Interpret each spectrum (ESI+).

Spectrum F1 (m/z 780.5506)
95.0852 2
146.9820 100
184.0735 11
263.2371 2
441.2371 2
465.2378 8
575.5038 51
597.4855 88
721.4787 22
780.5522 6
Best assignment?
Ion C42H80NNaO8P+, likely [M+Na]+ of C42H80NO8P; structure open. (p = 0.83). RT 19.2 min.
Peak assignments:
  146.9820 C2H5NaO4P+
  465.2378 C23H39NaO6P+
  721.4787 C39H71NaO8P+ (C3H9N lost)
  780.5522 C42H80NNaO8P+ (precursor)

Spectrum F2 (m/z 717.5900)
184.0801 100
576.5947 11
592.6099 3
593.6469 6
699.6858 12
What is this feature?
Best ion formula, uncertain: C40H82N2O6P+. This scan alone may not settle the call. RT 19.4 min.

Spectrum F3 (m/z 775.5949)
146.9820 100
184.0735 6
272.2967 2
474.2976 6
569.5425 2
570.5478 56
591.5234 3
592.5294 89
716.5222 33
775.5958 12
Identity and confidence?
Best ion formula, uncertain: C42H84N2O8P+. Class: Glycerophospholipids. This scan alone may not settle the call. (p = 0.80). RT 19.5 min.
Peak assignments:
  184.0735 C5H15NO4P+
  474.2976 C24H45NO6P+
  570.5478 C35H72NO4+
  592.5294 C37H70NO4+
  716.5222 C39H75NO8P+ (C3H9N lost)
  775.5958 C42H84N2O8P+ (precursor)

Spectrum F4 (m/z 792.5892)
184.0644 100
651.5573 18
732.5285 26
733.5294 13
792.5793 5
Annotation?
Tentatively the lipid PC 38:4 (C46H84NO8P, [M+H-H2O]+). This scan alone may not settle the call. (p = 0.67). RT 19.6 min.

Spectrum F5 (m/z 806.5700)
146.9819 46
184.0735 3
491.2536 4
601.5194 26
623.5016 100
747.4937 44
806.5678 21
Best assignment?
Best ion formula, uncertain: C44H82NNaO8P+. This scan alone may not settle the call. (p = 0.68). RT 19.6 min.
Peak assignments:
  146.9819 C2H5NaO4P+
  747.4937 C41H73NaO8P+ (C3H9N lost)
  806.5678 C44H82NNaO8P+ (precursor)

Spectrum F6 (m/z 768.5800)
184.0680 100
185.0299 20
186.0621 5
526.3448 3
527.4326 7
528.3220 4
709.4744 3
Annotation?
Best ion formula, uncertain: C44H81NO7P+. What was isolated is the M+2 isotope of that ion. RT 19.8 min.

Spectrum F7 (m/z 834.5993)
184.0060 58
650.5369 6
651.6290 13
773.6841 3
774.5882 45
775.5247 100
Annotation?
Best ion formula, uncertain: C48H85NO8P+. This scan alone may not settle the call. RT 19.9 min.

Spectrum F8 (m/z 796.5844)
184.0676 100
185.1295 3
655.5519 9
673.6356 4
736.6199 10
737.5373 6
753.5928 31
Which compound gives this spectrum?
The ion is C45H83NO8P+. Some main peaks are unassigned, so the spectrum may be mixed. RT 20.0 min.

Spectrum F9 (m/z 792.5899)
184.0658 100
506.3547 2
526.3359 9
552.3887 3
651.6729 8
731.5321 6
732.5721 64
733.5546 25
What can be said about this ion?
Probably PC O-38:6, C46H82NO7P, as [M+H]+. This scan alone may not settle the call. (p = 0.75). RT 20.0 min.
Peak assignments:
  732.5721 C44H79NO5P+ (C2H4O2 lost)
  733.5546 C44H78O6P+ (C2H5NO lost)

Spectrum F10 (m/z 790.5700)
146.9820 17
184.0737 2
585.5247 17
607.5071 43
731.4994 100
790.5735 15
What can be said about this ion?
Ion C44H82NNaO7P+, likely [M+Na]+ of C44H82NO7P; structure open. (p = 0.77). RT 20.1 min.
Peak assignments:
  146.9820 C2H5NaO4P+
  731.4994 C41H73NaO7P+ (C3H9N lost)
  790.5735 C44H82NNaO7P+ (precursor)

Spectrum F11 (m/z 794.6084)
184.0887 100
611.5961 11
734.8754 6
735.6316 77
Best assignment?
Best ion formula, uncertain: C46H85NO7P+. This scan alone may not settle the call. (p = 0.61). RT 20.1 min.
Peak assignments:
  611.5961 C39H79O4+

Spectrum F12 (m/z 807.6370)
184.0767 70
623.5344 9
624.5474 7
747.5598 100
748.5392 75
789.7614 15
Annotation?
Probably SM 42:5;O2, C47H87N2O6P, as [M+H]+. (p = 0.81). RT 20.2 min.
Peak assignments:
  184.0767 C12H10NO+
  624.5474 C38H75NO3P+
  747.5598 C44H78NO6P+•

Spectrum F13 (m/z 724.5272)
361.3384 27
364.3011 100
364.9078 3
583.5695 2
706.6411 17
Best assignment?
Probably PE 36:3, C41H76NO8P, as [M+H-H2O]+. This scan alone may not settle the call. (p = 0.76). RT 20.3 min.
Peak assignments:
  364.3011 C26H38N+

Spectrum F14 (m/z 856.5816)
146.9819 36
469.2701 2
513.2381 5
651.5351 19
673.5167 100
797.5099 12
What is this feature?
Tentatively the lipid PC 40:6 (C48H84NO8P, [M+Na]+). (p = 0.61). RT 20.4 min.
Peak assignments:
  146.9819 C2H5NaO4P+
  513.2381 C27H39NaO6P+
  797.5099 C45H75NaO8P+ (C3H9N lost)

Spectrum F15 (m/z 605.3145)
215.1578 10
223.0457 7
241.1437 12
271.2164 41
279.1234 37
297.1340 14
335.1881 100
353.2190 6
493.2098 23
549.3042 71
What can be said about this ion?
The ion is C33H51O6P2+. This scan alone may not settle the call. RT 20.5 min.

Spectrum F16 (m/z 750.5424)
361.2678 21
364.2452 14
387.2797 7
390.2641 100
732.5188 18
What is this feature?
The ion is C43H77NO7P+. This scan alone may not settle the call. (p = 0.93). RT 20.5 min.
Peak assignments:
  390.2641 C23H36NO4+

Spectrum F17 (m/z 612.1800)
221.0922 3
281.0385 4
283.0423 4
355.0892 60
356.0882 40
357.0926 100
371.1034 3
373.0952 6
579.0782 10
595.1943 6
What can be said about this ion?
Likely siloxane background ion. This scan alone may not settle the call. (p = 0.85). RT 20.5 min.

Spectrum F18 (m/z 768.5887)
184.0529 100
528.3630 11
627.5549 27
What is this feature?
Tentatively the lipid PC O-36:4 (C44H83NO7P, [M]+). (p = 0.57). RT 20.6 min.

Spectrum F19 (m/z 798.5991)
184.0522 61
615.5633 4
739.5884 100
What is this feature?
Ion C45H85NO8P+, likely [M+H]+ of C45H84NO8P; structure open. This scan alone may not settle the call. (p = 0.76). RT 20.6 min.
Peak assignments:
  739.5884 C43H82NO6P+•

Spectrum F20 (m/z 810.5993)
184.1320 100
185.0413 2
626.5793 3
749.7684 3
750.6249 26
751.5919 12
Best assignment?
Best ion formula, uncertain: C46H85NO8P+. RT 20.7 min.

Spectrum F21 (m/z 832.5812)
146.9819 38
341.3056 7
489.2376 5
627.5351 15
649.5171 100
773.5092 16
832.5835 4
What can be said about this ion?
Tentatively the lipid PC 38:4 (C46H84NO8P, [M+Na]+). (p = 0.50). RT 20.8 min.
Peak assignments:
  146.9819 C2H5NaO4P+
  341.3056 C21H41O3+
  489.2376 C25H39NaO6P+
  773.5092 C43H75NaO8P+ (C3H9N lost)
  832.5835 C46H84NNaO8P+ (precursor)

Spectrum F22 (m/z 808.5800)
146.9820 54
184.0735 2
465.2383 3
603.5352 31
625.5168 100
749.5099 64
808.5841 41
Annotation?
Best ion formula, uncertain: C44H84NNaO8P+. (p = 0.64). RT 21.0 min.
Peak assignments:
  146.9820 C2H5NaO4P+
  749.5099 C41H75NaO8P+ (C3H9N lost)
  808.5841 C44H84NNaO8P+ (precursor)

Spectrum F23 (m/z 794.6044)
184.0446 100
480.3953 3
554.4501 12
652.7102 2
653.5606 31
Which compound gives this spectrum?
Best ion formula, uncertain: C46H85NO7P+. This scan alone may not settle the call. RT 21.2 min.

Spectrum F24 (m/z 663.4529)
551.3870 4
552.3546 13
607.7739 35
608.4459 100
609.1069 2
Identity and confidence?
The ion is C42H64O4P+. This scan alone may not settle the call. Some main peaks are unassigned, so the spectrum may be mixed. RT 21.2 min.

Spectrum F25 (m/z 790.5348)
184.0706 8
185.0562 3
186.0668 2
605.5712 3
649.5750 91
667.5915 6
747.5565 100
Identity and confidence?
Best ion formula, uncertain: C43H78NNaO8P+. This scan alone may not settle the call. RT 21.2 min.

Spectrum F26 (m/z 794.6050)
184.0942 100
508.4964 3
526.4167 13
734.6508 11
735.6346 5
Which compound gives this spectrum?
The ion is C46H85NO7P+. This scan alone may not settle the call. RT 21.6 min.

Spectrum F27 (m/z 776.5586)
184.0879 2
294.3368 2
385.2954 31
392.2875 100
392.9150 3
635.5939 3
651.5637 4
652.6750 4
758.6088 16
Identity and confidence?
Best ion formula, uncertain: C45H79NO7P+. This scan alone may not settle the call. RT 21.6 min.

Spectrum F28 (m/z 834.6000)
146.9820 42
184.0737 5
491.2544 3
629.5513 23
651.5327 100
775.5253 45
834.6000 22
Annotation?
Best ion formula, uncertain: C46H86NNaO8P+. (p = 0.59). RT 21.6 min.
Peak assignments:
  146.9820 C2H5NaO4P+
  629.5513 C41H73O4+
  775.5253 C43H77NaO8P+ (C3H9N lost)
  834.6000 C46H86NNaO8P+ (precursor)

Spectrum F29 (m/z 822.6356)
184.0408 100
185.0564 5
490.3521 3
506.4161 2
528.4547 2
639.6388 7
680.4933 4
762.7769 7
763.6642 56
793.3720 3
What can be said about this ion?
Best ion formula, uncertain: C48H89NO7P+. This scan alone may not settle the call. RT 21.6 min.

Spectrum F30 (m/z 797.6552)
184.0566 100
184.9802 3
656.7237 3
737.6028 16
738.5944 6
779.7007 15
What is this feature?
Best ion formula, uncertain: C46H90N2O6P+. This scan alone may not settle the call. Some main peaks are unassigned, so the spectrum may be mixed. RT 21.7 min.

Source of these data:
Source: Homo sapiens
Instrument: LTQ Velos ETD
Run details: clinical group: undiagnosed disease network participant (proband or relative); method: LC-MS/MS lipidomics positive mode; material: blood plasma
Project: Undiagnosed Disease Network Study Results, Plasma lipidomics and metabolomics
